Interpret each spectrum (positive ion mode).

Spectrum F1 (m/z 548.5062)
102.1279(4)
107.0491(6) (C7H7O+)
149.0587(43) (C9H9O2+)
163.1100(8)
167.0688(20) (C9H11O3+)
205.1213(3)
353.1265(4)
419.3509(85) (C27H47O3+)
451.3608(4)
461.2426(3)
468.3894(8)
475.4119(100) (C31H55O3+)
478.3893(87)
489.2480(4)
507.2612(6)
531.4075(18)
531.4766(14) (C35H63O3+)
548.5016(73) (C35H66NO3+ precursor)
Call: Likely Irganox 1076, CCCCCCCCCCCCCCCCCCOC(=O)CCc1cc(C(C)(C)C)c(O)c(C(C)(C)C)c1 or a close isomer (C35H62O3, [M+NH4]+). Estimated probability 0.78. RT 13.2 min.
Structure candidates for C35H62O3 [M+NH4]+, most likely first: Irganox 1076, CCCCCCCCCCCCCCCCCCOC(=O)CCc1cc(C(C)(C)C)c(O)c(C(C)(C)C)c1 0.78 | none of these 0.22

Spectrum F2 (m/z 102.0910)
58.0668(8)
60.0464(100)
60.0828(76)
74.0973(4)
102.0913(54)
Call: Best ion formula, uncertain: C5H12NO+. RT 16.8 min.

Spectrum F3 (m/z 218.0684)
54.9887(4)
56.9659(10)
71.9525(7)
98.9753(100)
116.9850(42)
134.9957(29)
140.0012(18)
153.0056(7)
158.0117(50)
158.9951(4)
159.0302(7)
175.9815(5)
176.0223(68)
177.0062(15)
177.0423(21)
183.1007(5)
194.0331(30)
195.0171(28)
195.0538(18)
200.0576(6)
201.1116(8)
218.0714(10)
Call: Probably not a sample metabolite as such: calcium adduct ion, CaC5H14N4O3+. Estimated probability 0.59. RT 17.7 min.

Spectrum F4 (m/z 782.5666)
184.0725(22) (C5H15NO4P+)
301.1412(1)
413.2647(19) (C19H42O7P+)
599.4965(1)
723.4876(2)
780.0619(1)
782.5659(100) (C44H81NO8P+ precursor)
Call: Ion C44H81NO8P+, likely [M+H]+ of C44H80NO8P; structure open. Likely class: Glycerophospholipids. Estimated probability 0.78. RT 11.4 min.

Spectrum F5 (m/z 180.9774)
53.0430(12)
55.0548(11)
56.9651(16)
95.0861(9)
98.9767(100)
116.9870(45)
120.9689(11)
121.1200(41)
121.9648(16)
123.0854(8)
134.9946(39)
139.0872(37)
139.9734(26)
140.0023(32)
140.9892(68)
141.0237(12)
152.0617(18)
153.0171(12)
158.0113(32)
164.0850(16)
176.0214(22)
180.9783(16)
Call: Formula: undetermined. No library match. RT 11.9 min.

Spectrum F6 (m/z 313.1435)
65.0397(6)
88.1139(3)
91.0542(53) (C7H7+)
149.0223(100) (C8H5O3+)
205.0835(25)
212.1304(3)
255.1756(3)
278.2218(4)
295.2068(5)
295.2395(9)
296.2188(6)
313.1451(28) (C19H21O4+ precursor)
Call: Likely Benzyl butyl phthalate, CCCCOC(=O)c1ccccc1C(=O)OCc1ccccc1 or a close isomer (C19H20O4, [M+H]+). A better scan would help confirm this. Estimated probability 0.82. RT 18.0 min.
Structure candidates for C19H20O4 [M+H]+, most likely first: Benzyl butyl phthalate, CCCCOC(=O)c1ccccc1C(=O)OCc1ccccc1 0.82 | none of these 0.18

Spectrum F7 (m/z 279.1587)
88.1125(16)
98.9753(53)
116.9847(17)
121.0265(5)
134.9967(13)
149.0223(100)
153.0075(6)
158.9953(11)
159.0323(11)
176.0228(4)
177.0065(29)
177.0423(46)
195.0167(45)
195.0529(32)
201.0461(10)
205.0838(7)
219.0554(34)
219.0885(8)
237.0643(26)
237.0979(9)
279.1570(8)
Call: Ion C16H23O4+, likely [M+H]+ of C16H22O4; structure open. Much of the strong signal is not assigned to this ion. RT 11.4 min.

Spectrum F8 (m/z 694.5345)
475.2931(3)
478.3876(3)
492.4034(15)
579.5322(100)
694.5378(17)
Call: The ion is C37H77NO8P+. RT 11.3 min.

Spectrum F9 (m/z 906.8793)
184.0728(10) (C9H12O4+•)
579.5699(18) (C38H75O3+)
591.5331(12)
591.5656(21)
593.5848(18) (C39H77O3+)
605.5859(13) (C40H77O3+)
607.6002(84) (C40H79O3+)
619.5992(42) (C41H79O3+)
621.6159(11) (C41H81O3+)
633.6148(31) (C42H81O3+)
635.6321(4)
647.6348(10) (C43H83O3+)
758.5667(91)
889.8563(19) (C58H113O5+)
906.8798(100) (C58H116NO5+ precursor)
Call: Best ion formula, uncertain: C58H116NO5+. Estimated probability 0.67. RT 11.7 min.

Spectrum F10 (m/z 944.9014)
601.5179(3)
603.5338(4) (C39H71O4+)
617.5853(31) (C41H77O3+)
629.5485(10)
643.6010(11) (C43H79O3+)
645.6163(21) (C43H81O3+)
647.6328(98) (C43H83O3+)
671.6307(10) (C45H83O3+)
927.8706(21) (C61H115O5+)
944.8989(100) (C61H118NO5+ precursor)
Call: Best ion formula, uncertain: C61H118NO5+. RT 11.6 min.

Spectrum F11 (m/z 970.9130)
369.3499(2) (C27H45+)
413.2655(16)
601.5167(4) (C39H69O4+)
619.5975(2) (C41H79O3+)
621.6160(4) (C41H81O3+)
622.6188(6)
623.6235(7)
627.5336(1)
629.5489(3) (C41H73O4+)
643.6017(12) (C43H79O3+)
645.6205(2) (C43H81O3+)
647.6326(15) (C43H83O3+)
655.5636(2)
669.6163(4) (C45H81O3+)
671.6346(18) (C45H83O3+)
673.6479(37) (C45H85O3+)
675.6644(3) (C45H87O3+)
697.6491(4) (C47H85O3+)
863.5580(2)
912.8383(1)
953.8895(20) (C63H117O5+)
970.9092(100) (C63H120NO5+ precursor)
Call: Best ion formula, uncertain: C63H120NO5+. RT 11.7 min.

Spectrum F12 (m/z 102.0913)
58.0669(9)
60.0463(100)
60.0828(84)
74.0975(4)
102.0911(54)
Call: Best ion formula, uncertain: C5H12NO+. RT 17.2 min.

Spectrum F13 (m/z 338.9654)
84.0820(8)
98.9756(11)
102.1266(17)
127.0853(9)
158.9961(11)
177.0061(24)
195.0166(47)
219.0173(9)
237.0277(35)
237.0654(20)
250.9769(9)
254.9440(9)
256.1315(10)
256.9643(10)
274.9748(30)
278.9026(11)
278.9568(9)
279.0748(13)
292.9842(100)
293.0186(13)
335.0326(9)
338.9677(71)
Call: Small ions: 102.1266 C6H16N+. Formula: undetermined. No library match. RT 17.8 min.

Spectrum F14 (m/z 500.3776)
59.0506(6)
102.1267(2)
117.0902(3) (C6H13O2+)
175.1321(10) (C9H19O3+)
233.1723(5)
291.2161(2)
309.2240(2)
483.3517(42) (C24H51O9+)
483.4421(4)
500.3793(100) (C24H54NO9+ precursor)
Call: Tentatively PPG (8), CC(O)COC(C)COC(C)COC(C)COC(C)COC(C)COC(C)COC(C)CO or a related isomer (C24H50O9, [M+NH4]+). Likely class: Organooxygen compounds. Estimated probability 0.66. RT 13.6 min.
Structure candidates for C24H50O9 [M+NH4]+, most likely first: PPG (8), CC(O)COC(C)COC(C)COC(C)COC(C)COC(C)COC(C)COC(C)CO 0.10 | CC(O)COC(C)COC(C)COC(C)COCC(C)OCC(C)OCC(C)OCC(C)O 0.07 | OCCCOCCCOCCCOCCCOCCCOCCCOCCCOCCCO 0.06 | none of these 0.77

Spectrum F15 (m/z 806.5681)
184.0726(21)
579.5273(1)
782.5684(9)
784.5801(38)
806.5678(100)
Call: Best ion formula, uncertain: C46H81NO8P+. RT 11.6 min.

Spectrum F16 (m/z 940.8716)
287.2363(3)
575.5022(9) (C37H67O4+)
589.5543(14) (C39H73O3+)
591.5691(26) (C39H75O3+)
593.5862(100) (C39H77O3+)
603.5344(10) (C39H71O4+)
613.5555(4) (C41H73O3+)
617.5844(28) (C41H77O3+)
619.6009(65) (C41H79O3+)
625.5223(5)
639.5688(5) (C43H75O3+)
641.5846(17) (C43H77O3+)
653.5488(3)
667.6019(6) (C45H79O3+)
890.8519(16) (C57H112NO5+)
923.8410(19) (C61H111O5+)
Call: Best ion formula, uncertain: C61H114NO5+. RT 11.3 min.

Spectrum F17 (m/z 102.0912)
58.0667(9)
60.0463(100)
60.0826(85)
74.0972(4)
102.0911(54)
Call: Best ion formula, uncertain: C5H12NO+. RT 13.1 min.

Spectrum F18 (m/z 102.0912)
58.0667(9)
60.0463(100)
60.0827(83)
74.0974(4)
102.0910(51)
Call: Best ion formula, uncertain: C5H12NO+. RT 17.5 min.

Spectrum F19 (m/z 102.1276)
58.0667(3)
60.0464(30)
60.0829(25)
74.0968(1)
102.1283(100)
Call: Best ion formula, uncertain: C6H16N+. RT 11.9 min.

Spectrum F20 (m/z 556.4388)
87.0442(2) (C4H7O2+)
89.0598(1) (C4H9O2+)
133.0850(6) (C6H13O3+)
177.1112(5) (C8H17O4+)
203.1280(1) (C10H19O4+)
221.1358(1)
371.2266(25) (C16H35O9+)
413.2701(2)
414.2725(3)
539.3438(3)
539.4163(7) (C28H59O9+)
556.4400(100) (C28H62NO9+ precursor)
Call: Tentatively Octaethylene glycol monododecyl ether, CCCCCCCCCCCCOCCOCCOCCOCCOCCOCCOCCOCCO or a related isomer (C28H58O9, [M+NH4]+). Likely class: Organooxygen compounds. Estimated probability 0.51. RT 17.1 min.
Structure candidates for C28H58O9 [M+NH4]+, most likely first: Octaethylene glycol monododecyl ether, CCCCCCCCCCCCOCCOCCOCCOCCOCCOCCOCCOCCO 0.40 | none of these 0.60

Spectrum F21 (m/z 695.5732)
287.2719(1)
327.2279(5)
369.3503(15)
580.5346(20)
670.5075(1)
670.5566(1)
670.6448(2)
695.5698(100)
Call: Best ion formula, uncertain: C47H76NaO2+. RT 11.5 min.

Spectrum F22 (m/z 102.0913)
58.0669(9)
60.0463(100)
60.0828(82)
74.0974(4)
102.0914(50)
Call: Best ion formula, uncertain: C5H12NO+. RT 15.8 min.

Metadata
Species: Mus musculus
Study design: Mouse dams were fed control, Mediterranean or Western high-fat diets, with or without bisphenol A, before and during pregnancy and lactation. Offspring were weaned onto control diet and their plasma was profiled by untargeted LC-MS at 10 months. The study asks whether prenatal diet affects metabolic programming.
This injection: time: 10 months; material: plasma; treatment: maternal Mediterranean diet plus BPA
Title: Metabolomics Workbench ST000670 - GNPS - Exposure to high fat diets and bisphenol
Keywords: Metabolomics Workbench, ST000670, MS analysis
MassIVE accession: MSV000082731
